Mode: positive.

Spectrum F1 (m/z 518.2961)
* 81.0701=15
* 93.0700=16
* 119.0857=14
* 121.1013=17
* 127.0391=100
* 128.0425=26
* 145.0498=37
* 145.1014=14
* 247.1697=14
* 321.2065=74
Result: Tentative composition C25H44NO10+. Confidence 0.82. tR 480 s.
Peak assignments: m/z 81.0701 C6H9+; m/z 93.0700 C7H9+; m/z 119.0857 C9H11+; m/z 127.0391 C6H7O3+; m/z 145.0498 C6H9O4+; m/z 247.1697 C16H23O2+; m/z 321.2065 C19H29O4+

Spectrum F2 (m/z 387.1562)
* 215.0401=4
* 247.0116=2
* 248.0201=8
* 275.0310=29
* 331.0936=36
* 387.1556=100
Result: Tentative composition C21H27N2OS2+. Confidence 0.54. tR 497 s.
Peak assignments: m/z 215.0401 C12H9NOS+•; m/z 248.0201 C12H10NOS2+; m/z 275.0310 C13H11N2OS2+; m/z 331.0936 C17H19N2OS2+ (C4H8 lost); m/z 387.1556 C21H27N2OS2+ (precursor)

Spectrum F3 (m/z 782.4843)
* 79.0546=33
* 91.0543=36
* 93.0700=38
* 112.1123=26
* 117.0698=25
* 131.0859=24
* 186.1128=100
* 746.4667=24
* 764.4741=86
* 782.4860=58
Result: Precursor loses H2O to 764.4741. Low-mass fragments fit 131.0859 C10H11+, 117.0698 C9H9+, 112.1123 C7H14N+, 93.0700 C7H9+, 91.0543 C7H7+, 79.0546 C6H7+. Possible markers: 91.0543 (benzyl or tropylium). tR 497 s.

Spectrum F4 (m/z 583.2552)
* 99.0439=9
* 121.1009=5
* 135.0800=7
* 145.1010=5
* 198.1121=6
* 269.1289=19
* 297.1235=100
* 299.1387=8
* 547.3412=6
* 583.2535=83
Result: Ion C33H35N4O6+, likely [M+H]+ of C33H34N4O6; structure open. Confidence 0.80. tR 504 s.
Peak assignments: m/z 99.0439 C5H7O2+; m/z 135.0800 C9H11O+; m/z 198.1121 C10H16NO3+; m/z 269.1289 C16H17N2O2+; m/z 297.1235 C17H17N2O3+; m/z 299.1387 C17H19N2O3+; m/z 583.2535 C33H35N4O6+ (precursor)
Ranked candidates for C33H34N4O6 [M+H]+: COc1cn2c(c(Cc3c4n(cc(OC)c3=O)-c3c(ccnc3CC(C)C)C4O)c1=O)C(=O)c1ccnc(CC(C)C)c1-2 (in silico), p=0.05; C=CC1=C(C)C(=O)NC1=Cc1[nH]c(Cc2[nH]c3c(c2CCC(=O)O)C(C)C2=C(C=C)C(=O)NC2=C3)c(CCC(=O)O)c1C, p=0.05; not listed, p=0.90

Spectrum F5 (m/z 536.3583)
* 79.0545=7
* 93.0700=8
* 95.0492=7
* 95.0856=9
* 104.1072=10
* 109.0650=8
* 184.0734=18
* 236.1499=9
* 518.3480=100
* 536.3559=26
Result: Tentative composition C30H50NO7+. This spectrum alone may not be enough to confirm it. Confidence 0.72. tR 505 s.
Peak assignments: m/z 79.0545 C6H7+; m/z 93.0700 C7H9+; m/z 95.0492 C6H7O+; m/z 95.0856 C7H11+; m/z 104.1072 C5H14NO+; m/z 109.0650 C7H9O+; m/z 184.0734 C9H12O4+•; m/z 236.1499 C10H22NO5+; m/z 518.3480 C30H48NO6+ (H2O lost); m/z 536.3559 C30H50NO7+ (precursor)

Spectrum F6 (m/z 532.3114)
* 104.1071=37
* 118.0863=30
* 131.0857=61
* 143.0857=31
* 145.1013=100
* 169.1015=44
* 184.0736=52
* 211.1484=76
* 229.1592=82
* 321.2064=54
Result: Tentative formulas, best first: C26H46NO10+ (100% of fragment height). Assuming C26H46NO10+: peaks explained: 321.2064 C19H29O4+, 229.1592 C16H21O+, 211.1484 C16H19+, 169.1015 C13H13+, 143.0857 C11H11+, 131.0857 C10H11+. tR 505 s.

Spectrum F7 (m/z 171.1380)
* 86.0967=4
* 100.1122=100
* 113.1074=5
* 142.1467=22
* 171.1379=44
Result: Ion C10H19O2+, likely [M+H]+ of C10H18O2; structure open. Much of the strong signal is not assigned to this ion. tR 511 s.

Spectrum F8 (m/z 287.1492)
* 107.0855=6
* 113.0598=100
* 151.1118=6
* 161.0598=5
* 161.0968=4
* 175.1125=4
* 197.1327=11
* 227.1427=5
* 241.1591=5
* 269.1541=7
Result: Tentative composition C14H23O6+. Confidence 0.58. tR 516 s.
Peak assignments: m/z 107.0855 C8H11+; m/z 113.0598 C6H9O2+; m/z 151.1118 C10H15O+; m/z 161.0968 C11H13O+; m/z 175.1125 C12H15O+
Ranked candidates for C14H22O6 [M+H]+: C=C(C)C(=O)OCCOCCOCCOC(=O)C(=C)C, p=0.38; not listed, p=0.62

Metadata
Source given for the study: Ocean Environmental Samples
Mass spectrometer: Q Exactive
Method: Q Exactive
Setting: ocean, CCE P2107 cruise
Study: 220420 CCEP2107JA EnvMetabOrbi
Accession: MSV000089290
